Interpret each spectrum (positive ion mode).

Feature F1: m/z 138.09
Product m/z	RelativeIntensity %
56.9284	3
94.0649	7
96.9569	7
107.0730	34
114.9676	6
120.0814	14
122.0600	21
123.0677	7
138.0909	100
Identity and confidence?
Small ions: 122.0600 C7H8NO+, 94.0649 C6H8N+. Retention time: 17.3 min.

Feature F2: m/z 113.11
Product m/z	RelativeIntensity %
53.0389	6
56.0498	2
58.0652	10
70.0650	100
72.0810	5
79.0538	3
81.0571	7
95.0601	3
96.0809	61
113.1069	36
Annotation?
No annotation. Retention time: 17.3 min.

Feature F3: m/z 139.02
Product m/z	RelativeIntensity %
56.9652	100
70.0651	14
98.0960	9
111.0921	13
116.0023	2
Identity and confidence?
Unknown. Retention time: 17.3 min.

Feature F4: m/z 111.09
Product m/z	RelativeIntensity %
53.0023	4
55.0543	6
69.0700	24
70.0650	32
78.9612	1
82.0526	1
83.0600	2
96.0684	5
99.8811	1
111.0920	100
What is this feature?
Small ions: 83.0600 C4H7N2+, 70.0650 C4H8N+, 69.0700 C5H9+, 55.0543 C4H7+. Retention time: 17.3 min.

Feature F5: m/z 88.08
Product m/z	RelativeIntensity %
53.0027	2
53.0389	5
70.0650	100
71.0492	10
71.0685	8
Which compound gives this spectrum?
No annotation. Retention time: 17.2 min.

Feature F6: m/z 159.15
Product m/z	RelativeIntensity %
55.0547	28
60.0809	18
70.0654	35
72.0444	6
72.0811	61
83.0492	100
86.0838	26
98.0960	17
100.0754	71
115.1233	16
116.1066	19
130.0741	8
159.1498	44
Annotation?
Small ions: 116.1066 C6H14NO+, 115.1233 C6H15N2+, 100.0754 C5H10NO+, 98.0960 C6H12N+, 72.0811 C4H10N+, 72.0444 C3H6NO+, 70.0654 C4H8N+, 60.0809 C3H10N+. Retention time: 17.3 min.

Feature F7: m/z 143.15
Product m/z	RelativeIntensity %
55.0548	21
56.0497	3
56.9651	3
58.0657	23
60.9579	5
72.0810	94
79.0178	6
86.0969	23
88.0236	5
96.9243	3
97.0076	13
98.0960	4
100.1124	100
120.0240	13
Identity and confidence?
The ion at 72.0810 would be the monomer if this is a proton-bound dimer. Retention time: 17.3 min.

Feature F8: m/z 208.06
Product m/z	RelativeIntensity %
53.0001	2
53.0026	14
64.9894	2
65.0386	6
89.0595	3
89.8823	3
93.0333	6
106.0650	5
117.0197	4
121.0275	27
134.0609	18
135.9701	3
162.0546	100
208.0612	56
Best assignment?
Small ions: 93.0333 C6H5O+, 65.0386 C5H5+. Retention time: 17.2 min.

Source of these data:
Source: Homo sapiens
Mass spectrometer: Q Exactive
Preparation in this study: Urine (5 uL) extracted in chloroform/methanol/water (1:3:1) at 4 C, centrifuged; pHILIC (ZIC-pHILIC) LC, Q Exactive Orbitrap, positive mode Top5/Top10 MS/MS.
Extract: chloroform/methanol/water (1:3:1)
Method: pHILIC, Q Exactive, positive mode MS/MS
Clinical group: resistant hypertension patients
Material: urine
Smoking: NonSmoker
Title: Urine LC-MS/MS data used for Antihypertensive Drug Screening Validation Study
